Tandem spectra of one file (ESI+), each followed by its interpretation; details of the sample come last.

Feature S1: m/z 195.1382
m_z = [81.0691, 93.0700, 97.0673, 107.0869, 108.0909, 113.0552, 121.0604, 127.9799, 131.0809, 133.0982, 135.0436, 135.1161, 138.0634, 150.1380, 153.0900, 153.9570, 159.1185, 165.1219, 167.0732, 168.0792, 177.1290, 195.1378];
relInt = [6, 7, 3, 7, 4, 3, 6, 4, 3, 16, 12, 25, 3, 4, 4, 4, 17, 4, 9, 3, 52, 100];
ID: Precursor loses C2H4O2 to 135.1161. Fragments: 135.1161 C10H15+, 93.0700 C7H9+, 81.0691 C6H9+. Ion formula C12H19O2+; adduct and structure open. Retention 5.3 min.

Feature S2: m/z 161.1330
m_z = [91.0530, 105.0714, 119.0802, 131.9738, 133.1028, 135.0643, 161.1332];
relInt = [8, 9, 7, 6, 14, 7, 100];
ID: Tentative composition C12H17+. A better scan would help confirm this. Retention 5.7 min.

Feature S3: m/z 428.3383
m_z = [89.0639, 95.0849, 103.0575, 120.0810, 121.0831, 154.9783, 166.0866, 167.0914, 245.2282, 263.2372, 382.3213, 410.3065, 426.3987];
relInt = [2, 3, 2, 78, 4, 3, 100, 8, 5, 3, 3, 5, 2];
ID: Small ions: 166.0866 C9H12NO2+, 120.0810 C8H10N+. Formula candidates: C24H46NO5+ (score 0.48, explains 54%). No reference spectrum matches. Retention 7.3 min.

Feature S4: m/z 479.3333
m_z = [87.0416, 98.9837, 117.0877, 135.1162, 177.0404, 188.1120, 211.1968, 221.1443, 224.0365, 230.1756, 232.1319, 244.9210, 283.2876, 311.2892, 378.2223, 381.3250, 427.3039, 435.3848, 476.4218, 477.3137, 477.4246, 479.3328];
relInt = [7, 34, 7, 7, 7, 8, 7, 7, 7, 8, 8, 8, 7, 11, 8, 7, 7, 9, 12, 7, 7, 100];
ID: Small ions: 135.1162 C10H15+. No formula scored well. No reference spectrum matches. Retention 8.3 min.

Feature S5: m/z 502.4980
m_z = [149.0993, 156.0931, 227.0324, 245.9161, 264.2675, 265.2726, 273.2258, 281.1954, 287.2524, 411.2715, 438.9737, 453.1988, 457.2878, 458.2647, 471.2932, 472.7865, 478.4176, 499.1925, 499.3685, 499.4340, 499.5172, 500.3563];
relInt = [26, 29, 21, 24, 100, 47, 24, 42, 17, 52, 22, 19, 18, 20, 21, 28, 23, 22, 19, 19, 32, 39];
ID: Tentative composition C34H64NO+. Some main peaks are unassigned, so the spectrum may be mixed. Retention 9.9 min.

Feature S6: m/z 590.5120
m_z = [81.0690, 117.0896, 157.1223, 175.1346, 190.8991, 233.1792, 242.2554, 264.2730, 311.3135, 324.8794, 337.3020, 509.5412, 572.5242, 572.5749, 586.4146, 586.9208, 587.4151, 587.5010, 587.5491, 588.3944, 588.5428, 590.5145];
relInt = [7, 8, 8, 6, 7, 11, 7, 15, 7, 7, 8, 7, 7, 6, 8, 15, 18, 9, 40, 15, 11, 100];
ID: Tentative composition C35H69NNaO4+. This ion alone may not settle the call. Retention 10.0 min.

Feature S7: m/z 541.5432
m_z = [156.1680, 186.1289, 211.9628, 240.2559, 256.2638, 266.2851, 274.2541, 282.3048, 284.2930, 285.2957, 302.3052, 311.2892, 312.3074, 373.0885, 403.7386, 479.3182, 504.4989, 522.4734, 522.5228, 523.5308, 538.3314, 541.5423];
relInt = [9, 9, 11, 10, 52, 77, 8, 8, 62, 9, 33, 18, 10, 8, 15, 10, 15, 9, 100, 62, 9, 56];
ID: Precursor loses H2O to 523.5308. No formula scored well. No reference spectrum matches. Retention 10.1 min.

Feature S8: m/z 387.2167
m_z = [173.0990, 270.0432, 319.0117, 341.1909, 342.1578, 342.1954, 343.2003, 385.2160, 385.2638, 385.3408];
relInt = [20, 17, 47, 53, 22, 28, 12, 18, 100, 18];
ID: Precursor loses CH3NO to 342.1954, C2H7N to 342.1578. No formula scored well. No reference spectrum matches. Retention 10.4 min.

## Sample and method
Organism or sample type: Homo sapiens
Mass spectrometer: maXis impact HD
Method: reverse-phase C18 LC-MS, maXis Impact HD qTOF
Material: stool (fecal swab)
Extract: 90% ethanol-water
Project: American Gut Phase 1 - Metabolomics
Tags: human, stool, fecal, metabolome
